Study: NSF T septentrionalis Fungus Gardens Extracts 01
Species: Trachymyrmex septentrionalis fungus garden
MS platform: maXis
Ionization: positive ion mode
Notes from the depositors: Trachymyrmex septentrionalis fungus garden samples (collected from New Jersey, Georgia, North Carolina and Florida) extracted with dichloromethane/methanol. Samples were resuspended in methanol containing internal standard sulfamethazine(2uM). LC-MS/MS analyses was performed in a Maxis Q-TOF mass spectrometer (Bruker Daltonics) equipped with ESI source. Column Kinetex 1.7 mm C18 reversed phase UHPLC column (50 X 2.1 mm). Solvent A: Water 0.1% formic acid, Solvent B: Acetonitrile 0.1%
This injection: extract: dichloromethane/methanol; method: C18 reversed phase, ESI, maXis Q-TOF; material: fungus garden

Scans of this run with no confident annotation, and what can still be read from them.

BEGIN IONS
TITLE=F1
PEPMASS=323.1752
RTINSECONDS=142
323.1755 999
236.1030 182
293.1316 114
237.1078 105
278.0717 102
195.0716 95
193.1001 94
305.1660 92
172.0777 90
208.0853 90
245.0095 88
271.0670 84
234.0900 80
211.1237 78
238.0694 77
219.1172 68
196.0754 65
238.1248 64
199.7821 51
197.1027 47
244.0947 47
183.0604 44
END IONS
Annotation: C20H23N2O2+; most likely C20H22N2O2 as [M+H]+. No structure assigned.

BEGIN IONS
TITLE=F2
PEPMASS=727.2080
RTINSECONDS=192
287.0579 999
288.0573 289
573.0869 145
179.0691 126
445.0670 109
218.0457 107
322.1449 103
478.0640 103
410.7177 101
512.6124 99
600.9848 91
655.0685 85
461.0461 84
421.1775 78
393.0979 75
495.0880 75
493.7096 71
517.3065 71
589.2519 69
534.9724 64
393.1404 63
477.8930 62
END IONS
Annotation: Best ion formula, uncertain: C32H39O19+. A better scan would help confirm this. Some main peaks are unassigned, so the spectrum may be mixed.

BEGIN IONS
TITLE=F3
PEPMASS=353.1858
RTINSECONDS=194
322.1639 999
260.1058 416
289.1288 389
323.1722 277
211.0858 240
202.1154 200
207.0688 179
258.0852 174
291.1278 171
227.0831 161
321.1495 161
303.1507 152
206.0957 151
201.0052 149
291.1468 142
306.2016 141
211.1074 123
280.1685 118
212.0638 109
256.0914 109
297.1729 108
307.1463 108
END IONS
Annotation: C21H25N2O3+; most likely C21H24N2O3 as [M+H]+. No structure assigned.

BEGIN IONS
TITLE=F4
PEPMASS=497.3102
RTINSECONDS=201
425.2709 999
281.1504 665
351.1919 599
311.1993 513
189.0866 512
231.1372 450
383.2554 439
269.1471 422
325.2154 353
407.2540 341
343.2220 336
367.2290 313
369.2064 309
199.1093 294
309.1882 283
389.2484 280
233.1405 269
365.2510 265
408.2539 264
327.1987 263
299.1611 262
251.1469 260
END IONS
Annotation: Best ion formula, uncertain: C27H45O8+. A better scan would help confirm this. Some main peaks are unassigned, so the spectrum may be mixed.

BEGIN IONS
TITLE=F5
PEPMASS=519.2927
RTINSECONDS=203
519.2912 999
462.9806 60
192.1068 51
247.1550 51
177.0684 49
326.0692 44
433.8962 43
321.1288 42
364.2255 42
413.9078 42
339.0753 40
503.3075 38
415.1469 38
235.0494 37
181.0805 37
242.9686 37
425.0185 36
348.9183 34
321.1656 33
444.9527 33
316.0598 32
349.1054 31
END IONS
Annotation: Best ion formula, uncertain: C27H44NaO8+. This ion alone may not settle the call.

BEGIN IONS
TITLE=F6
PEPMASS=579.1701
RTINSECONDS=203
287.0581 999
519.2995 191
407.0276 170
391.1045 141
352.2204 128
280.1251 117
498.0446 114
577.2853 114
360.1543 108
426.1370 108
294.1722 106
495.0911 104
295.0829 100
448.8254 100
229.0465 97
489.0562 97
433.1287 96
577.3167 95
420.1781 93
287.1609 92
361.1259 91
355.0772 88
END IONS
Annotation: Composition C27H31O14+; not identified further. A better scan would help confirm this.

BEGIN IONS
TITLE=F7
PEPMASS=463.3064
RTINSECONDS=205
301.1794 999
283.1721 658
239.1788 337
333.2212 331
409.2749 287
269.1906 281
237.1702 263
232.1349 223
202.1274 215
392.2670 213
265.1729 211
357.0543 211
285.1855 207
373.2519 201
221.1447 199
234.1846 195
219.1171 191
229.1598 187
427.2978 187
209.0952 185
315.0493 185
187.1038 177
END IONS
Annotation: Best ion formula, uncertain: C27H43O6+. A better scan would help confirm this. Some main peaks are unassigned, so the spectrum may be mixed.

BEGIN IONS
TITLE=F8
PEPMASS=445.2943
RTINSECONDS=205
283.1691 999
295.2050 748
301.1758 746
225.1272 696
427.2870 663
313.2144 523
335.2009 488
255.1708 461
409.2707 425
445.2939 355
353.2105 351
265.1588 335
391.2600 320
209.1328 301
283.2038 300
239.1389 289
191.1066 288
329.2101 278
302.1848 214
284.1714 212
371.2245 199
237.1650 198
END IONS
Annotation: Composition C27H41O5+; not identified further.

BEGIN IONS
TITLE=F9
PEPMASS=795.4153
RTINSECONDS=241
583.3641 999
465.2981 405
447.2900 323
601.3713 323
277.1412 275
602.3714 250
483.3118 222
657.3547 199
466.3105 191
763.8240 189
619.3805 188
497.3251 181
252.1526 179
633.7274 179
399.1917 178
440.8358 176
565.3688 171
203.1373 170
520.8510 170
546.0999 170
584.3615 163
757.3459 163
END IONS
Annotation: Best ion formula, uncertain: C41H63O15+.

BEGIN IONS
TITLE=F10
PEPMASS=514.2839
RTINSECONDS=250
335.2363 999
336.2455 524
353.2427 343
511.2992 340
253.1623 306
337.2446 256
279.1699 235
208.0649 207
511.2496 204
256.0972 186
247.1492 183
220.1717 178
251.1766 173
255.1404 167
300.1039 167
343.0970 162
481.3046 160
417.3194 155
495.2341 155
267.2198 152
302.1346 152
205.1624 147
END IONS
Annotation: Best ion formula, uncertain: C26H44NO7S+. Class: Steroids and steroid derivatives.
Peak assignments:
- 205.1624 = C11H25OS+
- 220.1717 = C11H26NOS+
- 253.1623 = C15H25OS+
- 255.1404 = C14H23O2S+
- 256.0972 = C15H14NO3+
- 302.1346 = C14H22O7+•
- 335.2363 = C24H31O+ loss of C2H13NO6S
- 336.2455 = C24H32O+•
- 481.3046 = C26H43NO7+•
Ranked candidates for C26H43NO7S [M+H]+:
- 0.29 7-oxo-taurodeoxycholate, CC(CCC(=O)NCCS(=O)(=O)O)C1CCC2C3C(=O)CC4CC(O)CCC4(C)C3CC(O)C12C
- 0.71 not listed

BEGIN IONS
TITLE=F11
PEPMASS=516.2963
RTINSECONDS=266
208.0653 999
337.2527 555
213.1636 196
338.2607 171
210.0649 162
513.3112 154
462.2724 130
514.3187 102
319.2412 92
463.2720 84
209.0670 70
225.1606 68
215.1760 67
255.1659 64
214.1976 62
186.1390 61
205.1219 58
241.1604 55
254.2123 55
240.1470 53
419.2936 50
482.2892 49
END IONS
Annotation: Composition C26H46NO7S+; not identified further. A better scan would help confirm this.

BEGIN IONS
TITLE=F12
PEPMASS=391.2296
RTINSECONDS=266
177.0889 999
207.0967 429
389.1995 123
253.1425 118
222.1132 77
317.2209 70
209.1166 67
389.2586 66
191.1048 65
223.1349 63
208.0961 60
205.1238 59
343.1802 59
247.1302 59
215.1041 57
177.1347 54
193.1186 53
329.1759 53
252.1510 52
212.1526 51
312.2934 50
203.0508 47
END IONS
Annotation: Tentatively Hexa(methoxymethyl)melamine, COCN(COC)c1nc(N(COC)COC)nc(N(COC)COC)n1 (C15H30N6O6, [M+H]+). Class: Organonitrogen compounds.
Peak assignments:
- 177.0889 = C7H9N6+
- 177.1347 = C6H17N4O2+
- 207.0967 = C7H15N2O5+ loss of C8H16N4O
- 208.0961 = C11H14NO3+ loss of C4H17N5O3
- 215.1041 = C10H11N6+ loss of C5H20O6
- 222.1132 = C12H16NO3+ loss of C3H15N5O3
Ranked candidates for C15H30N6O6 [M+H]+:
- 0.63 Hexa(methoxymethyl)melamine, COCN(COC)c1nc(N(COC)COC)nc(N(COC)COC)n1
- 0.03 CCON(COC)c1nc(N(COC)COC)nc(N(COC)COC)n1
- 0.34 not listed

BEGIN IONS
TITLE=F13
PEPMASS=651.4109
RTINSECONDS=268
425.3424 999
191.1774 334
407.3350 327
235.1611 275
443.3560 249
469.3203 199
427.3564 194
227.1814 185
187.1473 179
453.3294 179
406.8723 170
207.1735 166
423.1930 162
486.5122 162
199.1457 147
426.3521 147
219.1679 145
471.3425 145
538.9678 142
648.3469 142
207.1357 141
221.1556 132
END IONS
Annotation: Composition C36H59O10+; not identified further. A better scan would help confirm this.

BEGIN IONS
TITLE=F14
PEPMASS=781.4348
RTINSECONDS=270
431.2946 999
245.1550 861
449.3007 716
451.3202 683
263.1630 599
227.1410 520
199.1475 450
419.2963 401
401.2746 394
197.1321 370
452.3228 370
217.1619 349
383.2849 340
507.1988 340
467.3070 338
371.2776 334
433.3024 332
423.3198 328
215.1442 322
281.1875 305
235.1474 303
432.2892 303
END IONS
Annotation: Composition C41H65O14+; not identified further. A better scan would help confirm this.

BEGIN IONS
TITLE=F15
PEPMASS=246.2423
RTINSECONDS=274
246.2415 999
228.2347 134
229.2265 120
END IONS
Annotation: Composition C14H32NO2+; not identified further. A better scan would help confirm this.

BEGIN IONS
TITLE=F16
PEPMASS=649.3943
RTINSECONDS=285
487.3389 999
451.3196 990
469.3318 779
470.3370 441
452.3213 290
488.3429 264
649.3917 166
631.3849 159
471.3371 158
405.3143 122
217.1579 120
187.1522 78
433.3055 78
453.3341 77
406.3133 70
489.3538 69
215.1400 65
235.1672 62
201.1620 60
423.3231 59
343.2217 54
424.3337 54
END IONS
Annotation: C36H57O10+; most likely C36H56O10 as [M+H]+. No structure assigned.
Peak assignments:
- 217.1579 = C15H21O+
- 405.3143 = C29H41O+
- 451.3196 = C30H43O3+ loss of C6H14O7
- 453.3341 = C30H45O3+ loss of C6H12O7
- 469.3318 = C30H45O4+ loss of C6H12O6
- 470.3370 = C30H46O4+•
- 631.3849 = C36H55O9+ loss of H2O
- 649.3917 = precursor

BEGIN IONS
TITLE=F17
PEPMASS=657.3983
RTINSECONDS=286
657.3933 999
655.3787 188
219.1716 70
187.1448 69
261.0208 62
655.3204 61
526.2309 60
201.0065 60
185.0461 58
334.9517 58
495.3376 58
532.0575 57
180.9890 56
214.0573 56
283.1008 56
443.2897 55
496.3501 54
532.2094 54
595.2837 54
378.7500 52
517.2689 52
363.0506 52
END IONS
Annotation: Best ion formula, uncertain: C36H58NaO9+. This ion alone may not settle the call.

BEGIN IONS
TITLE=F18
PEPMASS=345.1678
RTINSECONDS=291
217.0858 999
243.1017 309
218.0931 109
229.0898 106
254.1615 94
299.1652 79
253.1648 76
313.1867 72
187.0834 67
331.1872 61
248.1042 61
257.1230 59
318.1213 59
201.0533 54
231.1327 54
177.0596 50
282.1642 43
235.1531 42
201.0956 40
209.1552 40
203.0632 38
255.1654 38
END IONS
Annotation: Composition C20H25O5+; not identified further. A better scan would help confirm this.
Peak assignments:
- 217.0858 = C13H13O3+ loss of C7H12O2
- 218.0931 = C13H14O3+•
- 243.1017 = C15H15O3+ loss of C5H10O2
- 299.1652 = C19H23O3+ loss of CH2O2

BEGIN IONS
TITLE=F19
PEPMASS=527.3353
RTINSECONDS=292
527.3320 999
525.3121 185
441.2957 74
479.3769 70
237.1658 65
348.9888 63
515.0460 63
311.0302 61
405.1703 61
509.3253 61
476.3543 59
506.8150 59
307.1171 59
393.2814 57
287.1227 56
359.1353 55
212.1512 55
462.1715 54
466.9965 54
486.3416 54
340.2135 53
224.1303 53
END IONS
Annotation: Best ion formula, uncertain: C30H48NaO6+. A better scan would help confirm this.

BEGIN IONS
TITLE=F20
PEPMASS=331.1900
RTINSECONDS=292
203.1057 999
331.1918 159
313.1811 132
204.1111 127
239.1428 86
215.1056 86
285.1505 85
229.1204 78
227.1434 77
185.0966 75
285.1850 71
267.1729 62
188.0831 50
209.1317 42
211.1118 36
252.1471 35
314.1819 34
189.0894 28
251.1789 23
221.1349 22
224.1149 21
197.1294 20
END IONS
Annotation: [M+H]+ of C20H26O4; probably 15-Hydroxy-7-oxodehydroabietic acid, CC(C)(O)c1ccc2c(c1)C(=O)CC1C(C)(C(=O)O)CCCC21C or a near isomer. Class: Prenol lipids.
Peak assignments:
- 185.0966 = C13H13O+ loss of C7H14O3
- 203.1057 = C13H15O2+ loss of C7H12O2
- 209.1317 = C16H17+ loss of C4H10O4
- 215.1056 = C14H15O2+ loss of C6H12O2
- 227.1434 = C16H19O+ loss of C4H8O3
- 239.1428 = C17H19O+ loss of C3H8O3
- 267.1729 = C19H23O+ loss of CH2O2 + H2O
- 285.1850 = C19H25O2+ loss of CH2O2
- 313.1811 = C20H25O3+ loss of H2O
- 331.1918 = precursor
Ranked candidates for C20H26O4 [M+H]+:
- 0.28 15-Hydroxy-7-oxodehydroabietic acid, CC(C)(O)c1ccc2c(c1)C(=O)CC1C(C)(C(=O)O)CCCC21C
- 0.72 not listed

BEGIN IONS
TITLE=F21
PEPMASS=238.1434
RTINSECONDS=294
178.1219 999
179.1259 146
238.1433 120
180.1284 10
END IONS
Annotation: Best ion formula, uncertain: C13H20NO3+.
Peak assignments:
- 178.1219 = C11H16NO+ loss of C2H4O2
- 238.1433 = precursor

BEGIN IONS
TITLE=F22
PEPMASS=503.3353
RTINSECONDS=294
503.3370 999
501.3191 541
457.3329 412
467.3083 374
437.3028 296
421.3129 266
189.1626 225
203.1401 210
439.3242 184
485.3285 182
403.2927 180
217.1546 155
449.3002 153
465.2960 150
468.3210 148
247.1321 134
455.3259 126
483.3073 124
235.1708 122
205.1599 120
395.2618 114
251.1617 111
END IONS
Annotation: Composition C30H47O6+; not identified further.
